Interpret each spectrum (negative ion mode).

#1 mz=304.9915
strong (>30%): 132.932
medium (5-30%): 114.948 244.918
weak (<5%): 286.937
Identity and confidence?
Likely inorganic or metal-containing ion. Retention time: 1001 s. Collision energy 35.

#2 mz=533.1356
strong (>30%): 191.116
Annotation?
Formula candidates: C31H21N2O7- (score 0.21, explains 79%). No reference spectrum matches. Retention time: 911 s. Collision energy 35.

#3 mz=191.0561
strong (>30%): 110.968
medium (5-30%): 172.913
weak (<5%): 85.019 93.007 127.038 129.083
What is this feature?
Tentative composition C7H11O6-. Much of the strong signal is not assigned to this ion. The spectrum may be mixed. Retention time: 980 s. Collision energy 35.

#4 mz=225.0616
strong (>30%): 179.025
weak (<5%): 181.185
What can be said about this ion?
The ion is C7H13O8-. A better scan would help confirm this. Much of the strong signal is not assigned to this ion. Retention time: 1002 s. Collision energy 35.

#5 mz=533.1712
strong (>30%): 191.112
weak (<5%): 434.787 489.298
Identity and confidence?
Formula candidates: C24H29N4O8S- (score 0.10, explains 63%). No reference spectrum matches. The spectrum may be mixed. Retention time: 976 s. Collision energy 35.

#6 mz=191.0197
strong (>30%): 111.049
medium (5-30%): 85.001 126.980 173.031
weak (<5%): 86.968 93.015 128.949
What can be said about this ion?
The ion is C6H7O7-. A better scan would help confirm this. Much of the strong signal is not assigned to this ion. The spectrum may be mixed. Retention time: 990 s. Collision energy 35.

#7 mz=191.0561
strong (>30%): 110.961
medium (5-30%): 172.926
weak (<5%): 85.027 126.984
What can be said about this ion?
Tentative composition C7H11O6-. Much of the strong signal is not assigned to this ion. The spectrum may be mixed. Retention time: 975 s. Collision energy 35.

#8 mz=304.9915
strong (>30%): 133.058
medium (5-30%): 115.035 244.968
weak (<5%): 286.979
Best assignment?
Likely inorganic or metal-containing ion. A better scan would help confirm this. Retention time: 999 s. Collision energy 35.

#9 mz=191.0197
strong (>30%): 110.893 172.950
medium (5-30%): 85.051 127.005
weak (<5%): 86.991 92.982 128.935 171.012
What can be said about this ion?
Tentative composition C6H7O7-. Much of the strong signal is not assigned to this ion. The spectrum may be mixed. Retention time: 910 s. Collision energy 35.

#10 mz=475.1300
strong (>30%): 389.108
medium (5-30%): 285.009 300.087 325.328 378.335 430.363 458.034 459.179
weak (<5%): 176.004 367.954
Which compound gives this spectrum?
Formula candidates: C24H22F3N2O3S- (score 0.39, explains 47%). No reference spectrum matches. Retention time: 898 s. Collision energy 35.

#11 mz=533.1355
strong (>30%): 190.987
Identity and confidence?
Formula candidates: C22H31O11P2- (score 0.69, explains 68%); C22H29O13S- (score 0.21, explains 68%). If right, neutral C22H32O11P2, [M-H]-. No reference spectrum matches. Retention time: 913 s. Collision energy 35.

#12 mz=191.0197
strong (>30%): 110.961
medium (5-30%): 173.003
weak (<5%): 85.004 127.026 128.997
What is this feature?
Tentative composition C6H7O7-. Much of the strong signal is not assigned to this ion. The spectrum may be mixed. Retention time: 966 s. Collision energy 35.

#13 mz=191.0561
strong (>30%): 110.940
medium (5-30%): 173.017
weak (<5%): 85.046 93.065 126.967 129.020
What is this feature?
Tentative composition C7H11O6-. A better scan would help confirm this. Much of the strong signal is not assigned to this ion. The spectrum may be mixed. Retention time: 916 s. Collision energy 35.

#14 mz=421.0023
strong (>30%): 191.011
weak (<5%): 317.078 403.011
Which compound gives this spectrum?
Likely inorganic or metal-containing ion. A better scan would help confirm this. Retention time: 940 s. Collision energy 35.

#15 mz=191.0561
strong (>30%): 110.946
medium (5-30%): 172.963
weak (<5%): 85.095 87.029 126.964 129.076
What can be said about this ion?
Tentative composition C7H11O6-. Much of the strong signal is not assigned to this ion. The spectrum may be mixed. Retention time: 919 s. Collision energy 35.

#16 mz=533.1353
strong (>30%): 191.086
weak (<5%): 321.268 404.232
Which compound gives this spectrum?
Formula candidates: C31H21N2O7- (score 0.21, explains 73%). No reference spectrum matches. Retention time: 961 s. Collision energy 35.

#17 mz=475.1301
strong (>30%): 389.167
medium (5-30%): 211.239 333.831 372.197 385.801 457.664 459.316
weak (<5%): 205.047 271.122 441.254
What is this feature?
Formula candidates: C24H22F3N2O3S- (score 0.11, explains 32%); C27H21F2N2O2S- (score 0.09, explains 32%). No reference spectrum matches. Retention time: 895 s. Collision energy 35.

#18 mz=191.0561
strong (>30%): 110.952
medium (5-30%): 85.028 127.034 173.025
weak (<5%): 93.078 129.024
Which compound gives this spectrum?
Tentative composition C7H11O6-. Much of the strong signal is not assigned to this ion. The spectrum may be mixed. Retention time: 1006 s. Collision energy 35.

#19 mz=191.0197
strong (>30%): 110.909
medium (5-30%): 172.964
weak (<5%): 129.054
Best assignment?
Tentative composition C6H7O7-. Much of the strong signal is not assigned to this ion. The spectrum may be mixed. Retention time: 937 s. Collision energy 35.

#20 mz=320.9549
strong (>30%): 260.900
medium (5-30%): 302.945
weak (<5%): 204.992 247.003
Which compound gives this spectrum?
Likely inorganic or metal-containing ion. Retention time: 1013 s. Collision energy 35.

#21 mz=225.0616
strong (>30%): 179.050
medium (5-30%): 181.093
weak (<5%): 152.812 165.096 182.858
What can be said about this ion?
The ion is C7H13O8-. A better scan would help confirm this. Much of the strong signal is not assigned to this ion. Retention time: 1008 s. Collision energy 35.

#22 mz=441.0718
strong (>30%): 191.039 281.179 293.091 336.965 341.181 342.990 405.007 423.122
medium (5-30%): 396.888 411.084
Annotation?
Formula candidates: C16H17N4O9S- (score 0.08, explains 50%). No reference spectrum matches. Retention time: 926 s. Collision energy 35.

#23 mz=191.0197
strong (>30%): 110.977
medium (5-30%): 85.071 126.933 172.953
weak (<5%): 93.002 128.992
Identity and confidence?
The ion is C6H7O7-. A better scan would help confirm this. Much of the strong signal is not assigned to this ion. The spectrum may be mixed. Retention time: 995 s. Collision energy 35.

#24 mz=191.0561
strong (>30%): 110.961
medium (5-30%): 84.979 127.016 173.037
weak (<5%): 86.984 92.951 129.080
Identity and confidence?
Tentative composition C7H11O6-. A better scan would help confirm this. Much of the strong signal is not assigned to this ion. The spectrum may be mixed. Retention time: 1003 s. Collision energy 35.

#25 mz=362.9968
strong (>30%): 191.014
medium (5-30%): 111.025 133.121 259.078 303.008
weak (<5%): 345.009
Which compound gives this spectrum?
Likely inorganic or metal-containing ion. A better scan would help confirm this. Retention time: 987 s. Collision energy 35.

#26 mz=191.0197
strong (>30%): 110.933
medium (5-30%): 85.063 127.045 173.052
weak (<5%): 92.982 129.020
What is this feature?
The ion is C6H7O7-. A better scan would help confirm this. Much of the strong signal is not assigned to this ion. The spectrum may be mixed. Retention time: 911 s. Collision energy 35.

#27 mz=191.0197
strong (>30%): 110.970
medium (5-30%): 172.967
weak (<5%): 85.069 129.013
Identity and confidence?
Tentative composition C6H7O7-. A better scan would help confirm this. Much of the strong signal is not assigned to this ion. The spectrum may be mixed. Retention time: 939 s. Collision energy 35.

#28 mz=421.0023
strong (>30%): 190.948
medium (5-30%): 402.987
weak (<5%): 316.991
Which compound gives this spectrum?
Likely inorganic or metal-containing ion. Retention time: 942 s. Collision energy 35.

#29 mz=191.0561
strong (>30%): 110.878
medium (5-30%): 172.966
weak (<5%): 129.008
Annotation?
Tentative composition C7H11O6-. Much of the strong signal is not assigned to this ion. The spectrum may be mixed. Retention time: 948 s. Collision energy 35.

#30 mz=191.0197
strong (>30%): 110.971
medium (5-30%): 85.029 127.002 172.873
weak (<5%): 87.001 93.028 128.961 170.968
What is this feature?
Tentative composition C6H7O7-. Much of the strong signal is not assigned to this ion. The spectrum may be mixed. Retention time: 1016 s. Collision energy 35.

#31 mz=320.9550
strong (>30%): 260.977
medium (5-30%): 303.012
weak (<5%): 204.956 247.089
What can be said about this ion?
Likely inorganic or metal-containing ion. Retention time: 992 s. Collision energy 35.

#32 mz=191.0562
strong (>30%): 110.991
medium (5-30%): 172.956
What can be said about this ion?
Tentative composition C7H11O6-. Much of the strong signal is not assigned to this ion. The spectrum may be mixed. Retention time: 946 s. Collision energy 35.

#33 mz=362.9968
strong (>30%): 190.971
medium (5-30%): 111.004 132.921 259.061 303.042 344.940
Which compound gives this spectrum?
Likely inorganic or metal-containing ion. A better scan would help confirm this. Retention time: 1007 s. Collision energy 35.

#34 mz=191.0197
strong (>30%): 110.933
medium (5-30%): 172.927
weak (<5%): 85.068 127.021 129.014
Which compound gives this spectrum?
Likely inorganic or metal-containing ion. The spectrum may be mixed. Retention time: 964 s. Collision energy 35.

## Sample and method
Listed for the study as a whole: Petroselinum crispum, blank sample
MS platform: LTQ-FT (Thermo Fisher Scientific)
Run details: treatment: greenhouse grown, 34S labeled; cultivar: Paramount; tissue: shoot; organism: Petroselinum crispum
Study: LC-MS analysis of parsley
